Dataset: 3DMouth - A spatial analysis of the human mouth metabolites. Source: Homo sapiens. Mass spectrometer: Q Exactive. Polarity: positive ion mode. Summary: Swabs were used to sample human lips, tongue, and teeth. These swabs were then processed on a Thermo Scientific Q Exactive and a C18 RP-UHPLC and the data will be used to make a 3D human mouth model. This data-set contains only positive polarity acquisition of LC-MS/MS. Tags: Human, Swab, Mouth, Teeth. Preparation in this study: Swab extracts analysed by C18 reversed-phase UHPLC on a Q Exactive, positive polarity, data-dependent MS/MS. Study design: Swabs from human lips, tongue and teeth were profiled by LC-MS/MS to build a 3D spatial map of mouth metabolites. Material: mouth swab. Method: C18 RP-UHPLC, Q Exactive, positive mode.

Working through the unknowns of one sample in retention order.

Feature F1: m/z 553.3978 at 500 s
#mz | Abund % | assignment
553.3972 | 100 | C32H54N2NaO4+ precursor
453.3083 | 94 | C26H42N2NaO3+
454.3116 | 34 | 
409.3186 | 8 | C25H42N2NaO+
455.3139 | 4 | 
355.0695 | 3 | 
410.3213 | 3 | 
285.0094 | 2 | 
223.0634 | 2 | 
91.0578 | 2 | 
Annotation: Ion C32H54N2NaO4+, likely [M+Na]+ of C32H54N2O4; structure open. Another ion of the same compound would help confirm this. (p = 0.84)

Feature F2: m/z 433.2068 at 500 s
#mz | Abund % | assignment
155.0702 | 100 | 
433.2065 | 28 | C20H33O10+ precursor
173.0808 | 22 | C8H13O4+
111.0443 | 16 | C6H7O2+
217.1069 | 15 | C10H17O5+
156.0735 | 10 | 
389.1802 | 8 | C18H29O9+
83.0497 | 7 | C5H7O+
127.0754 | 5 | C7H11O2+
129.0547 | 4 | 
113.0599 | 2 | 
174.0840 | 2 | 
261.1328 | 2 | 
83.0861 | 2 | 
101.0600 | 2 | 
Annotation: [M+H]+ of C20H32O10; best candidate, uncertain: 1,4,7,14,17,20-hexaoxacyclohexacosane-8,13,21,26-tetrone, O=C1CCCCC(=O)OCCOCCOC(=O)CCCCC(=O)OCCOCCO1. (p = 0.67).
Structure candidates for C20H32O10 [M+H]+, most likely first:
- 1,4,7,14,17,20-hexaoxacyclohexacosane-8,13,21,26-tetrone, O=C1CCCCC(=O)OCCOCCOC(=O)CCCCC(=O)OCCOCCO1, p=0.67
- something else, p=0.33

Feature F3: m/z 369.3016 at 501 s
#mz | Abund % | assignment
111.0807 | 100 | C7H11O+
325.2521 | 28 | 
333.2784 | 26 | C22H37O2+
351.2893 | 23 | C22H39O3+
95.0859 | 19 | C7H11+
287.2729 | 16 | C21H35+
81.0704 | 13 | C6H9+
125.0961 | 12 | C8H13O+
109.1015 | 12 | C8H13+
305.2835 | 12 | C21H37O+
83.0861 | 11 | C6H11+
97.1016 | 11 | C7H13+
93.0703 | 10 | C7H9+
133.1012 | 10 | C10H13+
107.0858 | 9 | C8H11+
147.1168 | 9 | C11H15+
112.0840 | 8 | 
257.1527 | 8 | 
334.2818 | 8 | 
119.0857 | 8 | C9H11+
352.2928 | 7 | 
121.1013 | 7 | C9H13+
273.2572 | 7 | C20H33+
257.1891 | 6 | 
161.1323 | 6 | C12H17+
105.0702 | 6 | C8H9+
285.0093 | 6 | 
111.1169 | 6 | C8H15+
Annotation: Ion C22H41O4+, likely [M+H]+ of C22H40O4; structure open. (p = 0.79)

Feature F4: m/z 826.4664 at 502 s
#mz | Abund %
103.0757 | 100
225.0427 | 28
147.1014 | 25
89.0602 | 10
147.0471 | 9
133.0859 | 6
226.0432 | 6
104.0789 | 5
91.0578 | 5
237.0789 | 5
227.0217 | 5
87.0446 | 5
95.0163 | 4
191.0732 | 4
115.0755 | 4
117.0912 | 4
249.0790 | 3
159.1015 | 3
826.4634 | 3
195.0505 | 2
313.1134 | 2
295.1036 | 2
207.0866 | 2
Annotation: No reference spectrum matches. No confident formula. Low-mass fragments fit 103.0757 C5H11O2+, 89.0602 C4H9O2+.

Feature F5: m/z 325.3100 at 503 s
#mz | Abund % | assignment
325.3096 | 100 | C21H41O2+ precursor
95.0859 | 97 | C7H11+
109.1015 | 75 | C8H13+
83.0861 | 70 | C6H11+
284.2944 | 68 | 
97.1016 | 65 | C7H13+
81.0704 | 62 | C6H9+
123.1169 | 52 | C9H15+
155.0701 | 37 | 
111.1171 | 30 | C8H15+
137.1325 | 24 | C10H17+
111.0443 | 22 | 
85.1017 | 20 | C6H13+
135.1167 | 18 | C10H15+
85.0662 | 18 | 
121.1013 | 17 | C9H13+
149.1324 | 16 | C11H17+
151.1482 | 16 | C11H19+
88.0762 | 15 | 
285.2977 | 15 | 
107.0871 | 15 | 
289.2887 | 14 | C21H37+
163.1479 | 13 | C12H19+
151.0886 | 12 | 
165.1639 | 11 | C12H21+
99.0808 | 10 | C6H11O+
93.0713 | 10 | 
125.1341 | 10 | 
Annotation: Ion C21H41O2+, likely [M+H]+ of C21H40O2; structure open. (p = 0.74)

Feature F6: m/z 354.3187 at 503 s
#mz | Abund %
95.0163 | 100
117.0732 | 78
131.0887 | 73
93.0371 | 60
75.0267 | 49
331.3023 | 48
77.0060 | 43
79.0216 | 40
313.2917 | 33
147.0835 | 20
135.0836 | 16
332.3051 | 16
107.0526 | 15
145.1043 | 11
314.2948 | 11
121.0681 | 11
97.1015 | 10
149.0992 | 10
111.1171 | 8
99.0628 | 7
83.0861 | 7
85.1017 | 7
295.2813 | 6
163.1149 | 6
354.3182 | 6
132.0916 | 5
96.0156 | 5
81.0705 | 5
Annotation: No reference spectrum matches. No confident formula. Low-mass fragments fit 111.1171 C8H15+, 97.1015 C7H13+, 85.1017 C6H13+, 83.0861 C6H11+.

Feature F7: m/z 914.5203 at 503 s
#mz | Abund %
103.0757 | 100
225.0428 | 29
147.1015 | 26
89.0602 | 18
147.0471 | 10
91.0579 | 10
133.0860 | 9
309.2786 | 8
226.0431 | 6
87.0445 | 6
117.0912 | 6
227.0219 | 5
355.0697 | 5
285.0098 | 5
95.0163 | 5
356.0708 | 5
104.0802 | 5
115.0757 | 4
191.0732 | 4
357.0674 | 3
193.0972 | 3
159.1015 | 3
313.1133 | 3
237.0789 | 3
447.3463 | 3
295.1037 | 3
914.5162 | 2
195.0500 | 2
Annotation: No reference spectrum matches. No confident formula. Low-mass fragments fit 103.0757 C5H11O2+, 89.0602 C4H9O2+, 87.0445 C4H7O2+.

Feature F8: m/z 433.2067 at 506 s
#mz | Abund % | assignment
155.0702 | 100 | 
433.2065 | 30 | C20H33O10+ precursor
173.0808 | 22 | C8H13O4+
217.1069 | 14 | C10H17O5+
111.0443 | 14 | C6H7O2+
156.0736 | 10 | 
389.1802 | 7 | C18H29O9+
83.0497 | 7 | C5H7O+
127.0755 | 5 | C7H11O2+
129.0547 | 4 | 
174.0841 | 2 | 
261.1330 | 2 | 
113.0600 | 2 | 
Annotation: [M+H]+ of C20H32O10; best candidate, uncertain: 1,4,7,14,17,20-hexaoxacyclohexacosane-8,13,21,26-tetrone, O=C1CCCCC(=O)OCCOCCOC(=O)CCCCC(=O)OCCOCCO1. (p = 0.67).
Structure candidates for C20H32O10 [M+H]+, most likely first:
- 1,4,7,14,17,20-hexaoxacyclohexacosane-8,13,21,26-tetrone, O=C1CCCCC(=O)OCCOCCOC(=O)CCCCC(=O)OCCOCCO1, p=0.67
- something else, p=0.33

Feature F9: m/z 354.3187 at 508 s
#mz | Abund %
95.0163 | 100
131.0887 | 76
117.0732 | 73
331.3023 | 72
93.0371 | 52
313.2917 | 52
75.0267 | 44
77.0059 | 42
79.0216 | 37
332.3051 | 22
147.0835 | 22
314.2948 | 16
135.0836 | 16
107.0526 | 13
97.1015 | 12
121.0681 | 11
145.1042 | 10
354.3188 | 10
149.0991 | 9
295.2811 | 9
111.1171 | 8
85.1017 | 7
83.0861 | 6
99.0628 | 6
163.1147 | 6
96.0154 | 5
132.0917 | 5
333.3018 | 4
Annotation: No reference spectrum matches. No confident formula. Low-mass fragments fit 111.1171 C8H15+, 97.1015 C7H13+, 85.1017 C6H13+, 83.0861 C6H11+.

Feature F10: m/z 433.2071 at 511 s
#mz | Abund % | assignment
155.0701 | 100 | 
433.2065 | 29 | C20H33O10+ precursor
173.0807 | 21 | C8H13O4+
111.0443 | 16 | C6H7O2+
217.1068 | 14 | C10H17O5+
156.0734 | 11 | 
389.1802 | 7 | C18H29O9+
83.0497 | 7 | C5H7O+
127.0755 | 5 | C7H11O2+
129.0546 | 4 | C6H9O3+
113.0599 | 2 | 
174.0840 | 2 | 
390.1831 | 2 | 
Annotation: [M+H]+ of C20H32O10; best candidate, uncertain: 1,4,7,14,17,20-hexaoxacyclohexacosane-8,13,21,26-tetrone, O=C1CCCCC(=O)OCCOCCOC(=O)CCCCC(=O)OCCOCCO1. Class: Carboxylic acids and derivatives. (p = 0.67).
Structure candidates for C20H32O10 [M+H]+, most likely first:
- 1,4,7,14,17,20-hexaoxacyclohexacosane-8,13,21,26-tetrone, O=C1CCCCC(=O)OCCOCCOC(=O)CCCCC(=O)OCCOCCO1, p=0.67
- something else, p=0.33

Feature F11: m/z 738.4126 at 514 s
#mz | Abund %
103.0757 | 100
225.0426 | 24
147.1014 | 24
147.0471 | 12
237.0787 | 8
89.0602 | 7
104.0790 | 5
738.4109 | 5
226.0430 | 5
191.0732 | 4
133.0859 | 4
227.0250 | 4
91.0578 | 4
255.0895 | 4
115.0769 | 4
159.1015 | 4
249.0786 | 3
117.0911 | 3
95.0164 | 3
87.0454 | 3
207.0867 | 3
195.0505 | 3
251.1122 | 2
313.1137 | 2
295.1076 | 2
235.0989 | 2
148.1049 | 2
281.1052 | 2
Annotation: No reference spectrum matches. No confident formula. Low-mass fragments fit 103.0757 C5H11O2+, 89.0602 C4H9O2+.

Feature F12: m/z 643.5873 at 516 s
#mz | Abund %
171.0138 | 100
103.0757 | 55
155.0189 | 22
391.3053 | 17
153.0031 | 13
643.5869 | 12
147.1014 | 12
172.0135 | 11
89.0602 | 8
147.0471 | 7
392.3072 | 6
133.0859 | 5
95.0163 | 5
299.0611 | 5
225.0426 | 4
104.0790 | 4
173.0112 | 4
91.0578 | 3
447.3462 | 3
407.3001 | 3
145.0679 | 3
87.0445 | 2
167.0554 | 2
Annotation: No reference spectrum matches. No confident formula. Low-mass fragments fit 103.0757 C5H11O2+, 89.0602 C4H9O2+.

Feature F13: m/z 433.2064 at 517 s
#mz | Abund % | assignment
155.0701 | 100 | 
433.2064 | 31 | C20H33O10+ precursor
173.0807 | 21 | C8H13O4+
111.0443 | 15 | C6H7O2+
217.1068 | 14 | C10H17O5+
156.0734 | 10 | 
389.1799 | 8 | C18H29O9+
83.0497 | 7 | C5H7O+
127.0754 | 5 | C7H11O2+
129.0546 | 5 | C6H9O3+
261.1326 | 2 | 
101.0600 | 2 | 
174.0840 | 2 | 
390.1833 | 2 | 
113.0599 | 2 | 
Annotation: [M+H]+ of C20H32O10; best candidate, uncertain: 1,4,7,14,17,20-hexaoxacyclohexacosane-8,13,21,26-tetrone, O=C1CCCCC(=O)OCCOCCOC(=O)CCCCC(=O)OCCOCCO1. Class: Carboxylic acids and derivatives. (p = 0.67).
Structure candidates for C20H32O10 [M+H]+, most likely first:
- 1,4,7,14,17,20-hexaoxacyclohexacosane-8,13,21,26-tetrone, O=C1CCCCC(=O)OCCOCCOC(=O)CCCCC(=O)OCCOCCO1, p=0.67
- something else, p=0.33

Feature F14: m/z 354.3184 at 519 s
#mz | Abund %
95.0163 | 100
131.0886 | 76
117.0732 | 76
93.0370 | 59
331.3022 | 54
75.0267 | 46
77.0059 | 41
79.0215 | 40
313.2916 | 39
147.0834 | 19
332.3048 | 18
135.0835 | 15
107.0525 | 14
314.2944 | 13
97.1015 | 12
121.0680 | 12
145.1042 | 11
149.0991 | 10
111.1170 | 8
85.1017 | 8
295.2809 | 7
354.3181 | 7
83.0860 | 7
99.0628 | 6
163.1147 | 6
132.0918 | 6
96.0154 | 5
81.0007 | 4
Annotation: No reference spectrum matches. No confident formula. Low-mass fragments fit 111.1170 C8H15+, 97.1015 C7H13+, 85.1017 C6H13+, 83.0860 C6H11+.

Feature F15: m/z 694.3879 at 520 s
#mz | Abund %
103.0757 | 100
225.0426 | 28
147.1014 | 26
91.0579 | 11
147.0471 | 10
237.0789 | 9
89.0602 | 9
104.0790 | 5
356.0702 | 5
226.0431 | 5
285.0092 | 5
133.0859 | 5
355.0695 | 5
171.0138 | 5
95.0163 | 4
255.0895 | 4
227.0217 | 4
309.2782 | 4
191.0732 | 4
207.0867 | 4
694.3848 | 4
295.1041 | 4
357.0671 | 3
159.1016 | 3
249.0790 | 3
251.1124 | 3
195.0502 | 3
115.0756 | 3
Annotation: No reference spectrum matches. No confident formula. Low-mass fragments fit 103.0757 C5H11O2+, 89.0602 C4H9O2+.
